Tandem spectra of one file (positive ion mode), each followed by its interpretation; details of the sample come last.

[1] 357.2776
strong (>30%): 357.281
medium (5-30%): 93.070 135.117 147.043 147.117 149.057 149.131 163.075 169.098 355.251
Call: The ion is C24H37O2+. This scan alone may not settle the call. Retention time: 4.9 min.

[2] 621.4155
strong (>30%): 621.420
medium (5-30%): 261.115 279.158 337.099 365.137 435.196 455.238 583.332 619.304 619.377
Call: Best ion formula, uncertain: C30H62NaO11+. Another ion of the same compound would help confirm this. Retention time: 4.9 min.

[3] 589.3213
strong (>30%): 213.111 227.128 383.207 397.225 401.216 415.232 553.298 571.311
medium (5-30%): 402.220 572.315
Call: Best ion formula, uncertain: C29H49O12+. Retention time: 4.9 min.
Peak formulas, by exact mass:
  213.111 = C11H17O4+
  227.128 = C12H19O4+
  383.207 = C20H31O7+
  401.216 = C20H33O8+
  415.232 = C21H35O8+
  553.298 = C29H45O10+
  571.311 = C29H47O11+

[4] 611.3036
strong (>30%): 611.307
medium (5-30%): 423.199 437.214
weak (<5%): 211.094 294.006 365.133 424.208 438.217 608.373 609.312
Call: The ion is C29H48NaO12+. This scan alone may not settle the call. Retention time: 4.9 min.

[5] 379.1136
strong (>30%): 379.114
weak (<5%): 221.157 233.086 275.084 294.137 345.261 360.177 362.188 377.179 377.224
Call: Best ion formula, uncertain: C20H20NaO6+. This scan alone may not settle the call. Retention time: 4.9 min.

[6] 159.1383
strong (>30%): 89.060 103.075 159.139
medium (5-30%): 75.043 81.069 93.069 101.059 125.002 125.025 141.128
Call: C9H19O2+; most likely C9H18O2 as [M+H]+. No structure assigned. This scan alone may not settle the call. Retention time: 4.9 min.
Chance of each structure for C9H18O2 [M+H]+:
  0.08 7-methyloctanoic acid, CC(C)CCCCCC(=O)O
  0.05 Perlargonic acid, CCCCCCCCC(=O)O
  0.04 4-Methyl-octanoic Acid, CCCCC(C)CCC(=O)O
  0.03 2-methyloctanoic acid, CCCCCCC(C)C(=O)O
  0.03 6-methyloctanoic acid, CCC(C)CCCCC(=O)O
  0.77 something else
Peak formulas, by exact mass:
  81.069 = C6H9+
  101.059 = C5H9O2+
  103.075 = C5H11O2+
  141.128 = C9H17O+
  159.139 = precursor

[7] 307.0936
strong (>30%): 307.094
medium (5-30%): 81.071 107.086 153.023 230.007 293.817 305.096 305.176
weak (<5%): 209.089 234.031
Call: Best ion formula, uncertain: C17H16NaO4+. Retention time: 4.8 min.

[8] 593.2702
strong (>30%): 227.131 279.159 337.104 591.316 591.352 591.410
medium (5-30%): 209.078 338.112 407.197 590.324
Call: Best ion formula, uncertain: C32H42NaO9+. This scan alone may not settle the call. Retention time: 4.8 min.

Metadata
Organism or sample type: Homo sapiens
Acquired on: maXis
Material: feces
Study: Danone fermentation study
